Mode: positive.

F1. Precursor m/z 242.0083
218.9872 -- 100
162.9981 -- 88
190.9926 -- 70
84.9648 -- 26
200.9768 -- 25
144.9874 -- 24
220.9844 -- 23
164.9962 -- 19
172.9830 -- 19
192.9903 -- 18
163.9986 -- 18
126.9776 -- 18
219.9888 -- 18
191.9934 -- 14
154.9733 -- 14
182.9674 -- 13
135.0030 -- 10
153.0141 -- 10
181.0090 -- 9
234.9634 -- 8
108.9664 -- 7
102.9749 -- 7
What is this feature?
Likely inorganic or metal-containing ion. tR 0.3 min.

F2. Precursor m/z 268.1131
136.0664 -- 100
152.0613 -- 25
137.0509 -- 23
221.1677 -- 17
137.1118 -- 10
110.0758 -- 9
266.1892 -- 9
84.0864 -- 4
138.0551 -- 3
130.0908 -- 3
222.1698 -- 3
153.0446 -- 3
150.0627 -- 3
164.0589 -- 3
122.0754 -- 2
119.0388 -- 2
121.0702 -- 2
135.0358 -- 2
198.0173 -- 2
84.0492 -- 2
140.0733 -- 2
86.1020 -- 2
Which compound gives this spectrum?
Candidate ion formulas, none certain: C12H18N3O2S+ (57% of fragment height). tR 0.7 min.

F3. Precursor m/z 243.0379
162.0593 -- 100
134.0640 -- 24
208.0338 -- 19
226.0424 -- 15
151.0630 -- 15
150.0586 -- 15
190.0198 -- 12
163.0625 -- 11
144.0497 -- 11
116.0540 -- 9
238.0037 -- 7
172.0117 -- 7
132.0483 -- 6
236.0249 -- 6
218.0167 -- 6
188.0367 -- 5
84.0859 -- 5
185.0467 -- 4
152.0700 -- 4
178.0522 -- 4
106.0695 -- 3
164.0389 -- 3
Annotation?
Candidate ion formulas, none certain: C8H11N4OS2+ (55% of fragment height). tR 0.8 min.

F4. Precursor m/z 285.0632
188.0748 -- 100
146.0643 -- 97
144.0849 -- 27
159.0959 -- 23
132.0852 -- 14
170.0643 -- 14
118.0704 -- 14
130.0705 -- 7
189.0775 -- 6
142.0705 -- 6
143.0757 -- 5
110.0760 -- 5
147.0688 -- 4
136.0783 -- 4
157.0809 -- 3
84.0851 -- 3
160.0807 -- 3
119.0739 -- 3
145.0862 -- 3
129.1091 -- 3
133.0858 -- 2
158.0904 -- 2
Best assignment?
Ion formula probably C11H14N2O5P+. Much of the strong signal is not assigned to this ion. tR 1.2 min.

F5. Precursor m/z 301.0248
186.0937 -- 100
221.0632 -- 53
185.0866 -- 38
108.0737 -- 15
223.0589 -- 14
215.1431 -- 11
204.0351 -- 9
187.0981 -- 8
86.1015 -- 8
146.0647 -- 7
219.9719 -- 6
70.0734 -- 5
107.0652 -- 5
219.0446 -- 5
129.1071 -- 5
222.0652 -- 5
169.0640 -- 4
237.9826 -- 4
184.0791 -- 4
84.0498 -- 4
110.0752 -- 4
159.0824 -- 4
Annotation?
Candidate ion formulas, none certain: C12H14ClN2OS2+ (53% of fragment height). The first would be C12H13ClN2OS2 as [M+H]+. Under C12H14ClN2OS2+: assigned ions: 186.0937 C12H12NO+, 146.0647 C6H12NOS+. tR 1.6 min.

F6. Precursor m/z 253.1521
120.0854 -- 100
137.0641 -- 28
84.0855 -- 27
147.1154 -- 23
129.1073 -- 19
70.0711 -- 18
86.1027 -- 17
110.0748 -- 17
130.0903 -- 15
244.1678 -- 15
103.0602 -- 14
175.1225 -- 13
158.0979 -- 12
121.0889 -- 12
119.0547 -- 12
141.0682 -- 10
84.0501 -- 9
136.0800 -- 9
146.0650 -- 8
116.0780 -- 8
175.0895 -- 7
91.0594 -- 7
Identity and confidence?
Ion formula probably C11H22N2NaO3+. Another ion of the same compound would help confirm this. tR 2.5 min.

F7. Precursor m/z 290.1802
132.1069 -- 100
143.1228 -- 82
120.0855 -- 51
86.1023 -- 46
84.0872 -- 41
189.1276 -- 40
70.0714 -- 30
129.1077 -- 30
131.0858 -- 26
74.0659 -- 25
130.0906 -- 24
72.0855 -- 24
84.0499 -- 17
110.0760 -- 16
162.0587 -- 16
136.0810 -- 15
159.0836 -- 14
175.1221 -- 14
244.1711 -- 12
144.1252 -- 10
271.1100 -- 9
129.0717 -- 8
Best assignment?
Unassigned. tR 2.6 min.

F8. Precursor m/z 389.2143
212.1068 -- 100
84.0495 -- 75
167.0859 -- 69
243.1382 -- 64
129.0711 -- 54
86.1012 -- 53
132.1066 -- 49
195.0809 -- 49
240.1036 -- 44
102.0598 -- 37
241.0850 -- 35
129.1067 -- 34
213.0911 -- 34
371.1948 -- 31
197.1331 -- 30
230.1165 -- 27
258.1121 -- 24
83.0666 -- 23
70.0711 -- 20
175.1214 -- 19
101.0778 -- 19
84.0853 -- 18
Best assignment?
Not annotated. tR 2.6 min.

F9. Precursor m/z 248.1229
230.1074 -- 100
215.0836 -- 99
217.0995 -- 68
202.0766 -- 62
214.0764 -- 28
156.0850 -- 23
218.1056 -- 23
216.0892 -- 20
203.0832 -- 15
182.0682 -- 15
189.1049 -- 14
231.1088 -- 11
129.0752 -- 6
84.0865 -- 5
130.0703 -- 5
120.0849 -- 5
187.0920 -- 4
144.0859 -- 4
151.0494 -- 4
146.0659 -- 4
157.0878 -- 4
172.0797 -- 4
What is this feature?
Likely metal adduct ion. tR 2.7 min.

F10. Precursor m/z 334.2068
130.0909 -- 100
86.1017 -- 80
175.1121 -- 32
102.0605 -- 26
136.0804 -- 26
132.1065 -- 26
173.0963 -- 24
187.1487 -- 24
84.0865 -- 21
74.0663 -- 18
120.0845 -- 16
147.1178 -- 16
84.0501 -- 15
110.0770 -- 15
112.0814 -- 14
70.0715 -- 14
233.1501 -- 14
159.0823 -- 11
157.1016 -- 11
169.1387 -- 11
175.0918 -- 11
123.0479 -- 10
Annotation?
No annotation. tR 2.7 min.

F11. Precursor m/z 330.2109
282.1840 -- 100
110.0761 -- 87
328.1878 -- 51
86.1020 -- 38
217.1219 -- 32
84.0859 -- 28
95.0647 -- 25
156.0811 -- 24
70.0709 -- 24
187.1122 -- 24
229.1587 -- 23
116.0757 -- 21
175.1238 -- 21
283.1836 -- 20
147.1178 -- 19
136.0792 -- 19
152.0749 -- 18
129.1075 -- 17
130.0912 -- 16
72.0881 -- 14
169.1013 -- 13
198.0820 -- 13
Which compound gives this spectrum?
Unknown. tR 2.8 min.

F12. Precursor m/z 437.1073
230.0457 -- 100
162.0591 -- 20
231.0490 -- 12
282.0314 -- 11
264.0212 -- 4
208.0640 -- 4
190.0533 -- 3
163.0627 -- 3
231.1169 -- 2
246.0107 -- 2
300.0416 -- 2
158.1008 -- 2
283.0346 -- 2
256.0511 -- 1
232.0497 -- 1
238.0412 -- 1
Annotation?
Candidate ion formulas, none certain: C16H25N2O8S2+ (100% of fragment height). tR 2.9 min.

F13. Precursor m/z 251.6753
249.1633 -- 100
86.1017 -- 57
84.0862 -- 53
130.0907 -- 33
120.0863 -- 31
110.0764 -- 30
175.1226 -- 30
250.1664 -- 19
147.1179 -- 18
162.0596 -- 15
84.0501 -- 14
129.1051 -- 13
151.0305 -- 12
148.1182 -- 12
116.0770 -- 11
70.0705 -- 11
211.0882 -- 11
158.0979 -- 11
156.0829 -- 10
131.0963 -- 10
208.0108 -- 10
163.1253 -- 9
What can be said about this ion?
Unknown. tR 3.0 min.

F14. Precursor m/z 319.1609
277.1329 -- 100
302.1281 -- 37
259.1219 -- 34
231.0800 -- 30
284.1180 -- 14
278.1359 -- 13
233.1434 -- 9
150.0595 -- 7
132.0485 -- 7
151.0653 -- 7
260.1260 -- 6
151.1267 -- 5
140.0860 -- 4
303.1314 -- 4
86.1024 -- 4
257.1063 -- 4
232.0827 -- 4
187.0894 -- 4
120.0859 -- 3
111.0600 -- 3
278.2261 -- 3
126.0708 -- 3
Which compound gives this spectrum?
Likely metal adduct ion. tR 3.0 min.

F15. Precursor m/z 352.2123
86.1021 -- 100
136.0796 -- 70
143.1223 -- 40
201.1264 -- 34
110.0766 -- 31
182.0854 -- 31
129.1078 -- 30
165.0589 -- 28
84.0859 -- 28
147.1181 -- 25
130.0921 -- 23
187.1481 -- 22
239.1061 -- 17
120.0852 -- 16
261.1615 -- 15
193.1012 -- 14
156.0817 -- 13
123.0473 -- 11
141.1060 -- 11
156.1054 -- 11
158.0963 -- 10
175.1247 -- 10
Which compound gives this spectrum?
Ion formula probably C19H30NO5+. The call may need more than this one scan. Much of the strong signal is not assigned to this ion. tR 3.0 min.

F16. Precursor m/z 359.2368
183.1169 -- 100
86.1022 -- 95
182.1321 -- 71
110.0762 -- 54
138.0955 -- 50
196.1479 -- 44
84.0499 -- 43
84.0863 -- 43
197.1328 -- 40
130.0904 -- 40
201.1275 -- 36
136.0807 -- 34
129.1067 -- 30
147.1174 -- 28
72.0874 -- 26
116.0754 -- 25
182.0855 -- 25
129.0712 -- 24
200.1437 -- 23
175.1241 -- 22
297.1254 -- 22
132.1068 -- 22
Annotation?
Unassigned. tR 3.0 min.

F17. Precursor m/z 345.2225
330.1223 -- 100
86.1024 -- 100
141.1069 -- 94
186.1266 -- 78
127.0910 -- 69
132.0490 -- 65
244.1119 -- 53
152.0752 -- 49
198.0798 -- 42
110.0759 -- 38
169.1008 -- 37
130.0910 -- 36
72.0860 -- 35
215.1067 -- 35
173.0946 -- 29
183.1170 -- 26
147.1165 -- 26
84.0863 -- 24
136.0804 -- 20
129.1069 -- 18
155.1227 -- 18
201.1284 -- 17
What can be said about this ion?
Unknown. tR 3.1 min.

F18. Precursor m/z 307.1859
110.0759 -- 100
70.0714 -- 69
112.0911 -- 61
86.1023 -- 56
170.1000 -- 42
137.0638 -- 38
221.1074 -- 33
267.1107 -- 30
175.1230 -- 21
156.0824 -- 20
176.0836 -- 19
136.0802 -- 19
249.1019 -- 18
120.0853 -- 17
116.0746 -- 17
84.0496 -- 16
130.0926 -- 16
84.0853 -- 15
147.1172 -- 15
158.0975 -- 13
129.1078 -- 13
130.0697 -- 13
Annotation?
Not annotated. tR 3.1 min.

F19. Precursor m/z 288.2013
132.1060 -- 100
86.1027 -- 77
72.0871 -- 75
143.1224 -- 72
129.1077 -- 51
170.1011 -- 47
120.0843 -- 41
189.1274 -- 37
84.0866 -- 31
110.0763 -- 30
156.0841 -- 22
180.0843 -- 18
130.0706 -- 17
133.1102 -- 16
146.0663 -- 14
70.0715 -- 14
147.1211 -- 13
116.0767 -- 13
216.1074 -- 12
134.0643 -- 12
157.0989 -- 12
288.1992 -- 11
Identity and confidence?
No confident match or formula. tR 3.2 min.

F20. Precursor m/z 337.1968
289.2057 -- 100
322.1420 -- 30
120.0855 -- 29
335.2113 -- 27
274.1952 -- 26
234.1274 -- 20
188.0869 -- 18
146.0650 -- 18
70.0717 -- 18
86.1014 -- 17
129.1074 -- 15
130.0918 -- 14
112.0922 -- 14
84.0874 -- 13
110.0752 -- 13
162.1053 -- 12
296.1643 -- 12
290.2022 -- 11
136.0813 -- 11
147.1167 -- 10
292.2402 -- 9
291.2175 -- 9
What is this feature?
Probably not a sample metabolite as such: calcium adduct ion, CaC14H35NO3S+. tR 3.2 min.

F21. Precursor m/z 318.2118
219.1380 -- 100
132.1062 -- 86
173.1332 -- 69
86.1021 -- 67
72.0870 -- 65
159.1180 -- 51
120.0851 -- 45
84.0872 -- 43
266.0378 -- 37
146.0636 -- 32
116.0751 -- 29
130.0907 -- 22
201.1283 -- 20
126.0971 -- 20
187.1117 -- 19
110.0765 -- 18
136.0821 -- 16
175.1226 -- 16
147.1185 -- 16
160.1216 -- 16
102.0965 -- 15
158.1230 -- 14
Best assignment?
No annotation. tR 3.2 min.

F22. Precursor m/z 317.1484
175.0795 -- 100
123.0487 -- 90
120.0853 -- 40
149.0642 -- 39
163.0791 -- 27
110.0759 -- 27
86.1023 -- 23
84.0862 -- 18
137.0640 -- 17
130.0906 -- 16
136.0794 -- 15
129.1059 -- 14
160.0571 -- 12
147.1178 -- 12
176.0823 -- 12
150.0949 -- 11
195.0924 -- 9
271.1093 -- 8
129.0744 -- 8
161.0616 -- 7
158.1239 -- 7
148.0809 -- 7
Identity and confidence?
Ion formula probably C15H22N2NaO4+. Another ion of the same compound would help confirm this. Much of the strong signal is not assigned to this ion. tR 3.3 min.

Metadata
Organism: Mus musculus
Acquired on: impact
Preparation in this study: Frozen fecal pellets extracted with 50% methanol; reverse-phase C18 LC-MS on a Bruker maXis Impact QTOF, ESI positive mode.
Run details: method: LC-MS C18 positive ESI, maXis Impact; latitude and longitude as deposited: 32.84 N, 117.26 W; material: feces; treatment: Trypanosoma cruzi infection (CL+Luc); extract: 50% methanol; infection phase: post; health: Chagas disease (infected); time: day 90 post-infection
Keywords: Chagas, fecal, Trypanosoma cruzi
